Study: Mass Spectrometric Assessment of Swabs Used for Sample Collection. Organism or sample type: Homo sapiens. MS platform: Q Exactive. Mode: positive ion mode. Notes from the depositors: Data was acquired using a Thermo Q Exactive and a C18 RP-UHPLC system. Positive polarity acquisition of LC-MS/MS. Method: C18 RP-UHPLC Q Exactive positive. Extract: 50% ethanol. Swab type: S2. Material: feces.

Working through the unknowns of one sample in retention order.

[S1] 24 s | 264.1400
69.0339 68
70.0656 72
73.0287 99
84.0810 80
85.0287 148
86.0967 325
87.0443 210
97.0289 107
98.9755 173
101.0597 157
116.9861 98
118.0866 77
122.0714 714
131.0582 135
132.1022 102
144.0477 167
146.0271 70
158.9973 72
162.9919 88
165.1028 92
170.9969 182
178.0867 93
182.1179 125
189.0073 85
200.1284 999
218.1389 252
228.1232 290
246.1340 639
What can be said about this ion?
Fragments with one fitting formula: 86.0967 C5H12N+, 84.0810 C5H10N+, 70.0656 C4H8N+, 69.0339 C4H5O+. Formula: undetermined. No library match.

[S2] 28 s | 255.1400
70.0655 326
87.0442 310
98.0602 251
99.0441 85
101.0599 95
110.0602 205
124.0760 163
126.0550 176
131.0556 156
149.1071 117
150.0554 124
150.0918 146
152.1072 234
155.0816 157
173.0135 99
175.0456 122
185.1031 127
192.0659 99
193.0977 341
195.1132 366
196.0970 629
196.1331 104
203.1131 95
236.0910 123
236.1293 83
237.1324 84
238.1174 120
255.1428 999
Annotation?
Fragments with one fitting formula: 101.0599 C5H9O2+, 99.0441 C5H7O2+, 87.0442 C4H7O2+. Formula: undetermined. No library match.

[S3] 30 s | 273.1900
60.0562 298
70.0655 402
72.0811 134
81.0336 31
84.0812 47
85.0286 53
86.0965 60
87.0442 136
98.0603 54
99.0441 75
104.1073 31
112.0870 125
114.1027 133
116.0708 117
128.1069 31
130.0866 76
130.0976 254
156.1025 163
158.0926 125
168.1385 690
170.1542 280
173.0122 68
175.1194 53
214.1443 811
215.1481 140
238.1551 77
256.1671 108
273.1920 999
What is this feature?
Fragments with one fitting formula: 99.0441 C5H7O2+, 87.0442 C4H7O2+, 86.0965 C5H12N+, 85.0286 C4H5O2+, 72.0811 C4H10N+, 70.0655 C4H8N+. Formula: undetermined. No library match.

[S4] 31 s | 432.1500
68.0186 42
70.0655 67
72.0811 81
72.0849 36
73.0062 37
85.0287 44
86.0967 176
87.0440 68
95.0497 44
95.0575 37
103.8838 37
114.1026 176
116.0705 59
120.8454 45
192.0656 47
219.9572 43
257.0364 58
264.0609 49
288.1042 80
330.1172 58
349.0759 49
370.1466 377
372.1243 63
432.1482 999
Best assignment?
Fragments with one fitting formula: 116.0705 C5H10NO2+, 114.1026 C5H12N3+, 95.0497 C6H7O+, 87.0440 C4H7O2+, 86.0967 C5H12N+, 85.0287 C4H5O2+, 72.0811 C4H10N+, 70.0655 C4H8N+. Formula: undetermined. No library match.

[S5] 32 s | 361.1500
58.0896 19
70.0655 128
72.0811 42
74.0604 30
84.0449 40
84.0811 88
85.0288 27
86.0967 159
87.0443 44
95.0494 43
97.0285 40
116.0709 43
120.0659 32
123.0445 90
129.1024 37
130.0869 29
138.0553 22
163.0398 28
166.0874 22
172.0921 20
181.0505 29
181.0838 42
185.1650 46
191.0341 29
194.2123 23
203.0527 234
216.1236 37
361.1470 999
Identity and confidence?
Fragments with one fitting formula: 138.0553 C7H8NO2+, 130.0869 C6H12NO2+, 129.1024 C6H13N2O+, 123.0445 C7H7O2+, 120.0659 C4H10NO3+, 116.0709 C5H10NO2+, 97.0285 C5H5O2+, 95.0494 C6H7O+, 87.0443 C4H7O2+, 86.0967 C5H12N+, 85.0288 C4H5O2+, 84.0811 C5H10N+, 84.0449 C4H6NO+, 74.0604 C3H8NO+, 72.0811 C4H10N+, 70.0655 C4H8N+. Formula: undetermined. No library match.

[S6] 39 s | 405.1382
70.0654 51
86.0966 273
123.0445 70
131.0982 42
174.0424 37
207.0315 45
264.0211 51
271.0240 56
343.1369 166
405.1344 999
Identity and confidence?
Fragments with one fitting formula: 123.0445 C7H7O2+, 86.0966 C5H12N+, 70.0654 C4H8N+. Formula: undetermined. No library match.

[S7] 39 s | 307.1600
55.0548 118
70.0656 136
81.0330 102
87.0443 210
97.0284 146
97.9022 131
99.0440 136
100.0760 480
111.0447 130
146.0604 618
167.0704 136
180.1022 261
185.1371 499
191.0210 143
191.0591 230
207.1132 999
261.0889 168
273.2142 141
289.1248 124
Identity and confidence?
Fragments with one fitting formula: 100.0760 C5H10NO+, 99.0440 C5H7O2+, 97.0284 C5H5O2+, 87.0443 C4H7O2+, 70.0656 C4H8N+, 55.0548 C4H7+. Formula: undetermined. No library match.

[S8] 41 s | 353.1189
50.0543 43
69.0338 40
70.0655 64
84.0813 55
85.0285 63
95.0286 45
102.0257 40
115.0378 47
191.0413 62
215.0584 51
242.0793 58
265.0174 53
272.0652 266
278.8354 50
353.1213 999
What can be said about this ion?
Fragments with one fitting formula: 85.0285 C4H5O2+, 84.0813 C5H10N+, 70.0655 C4H8N+, 69.0338 C4H5O+. Formula: undetermined. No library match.
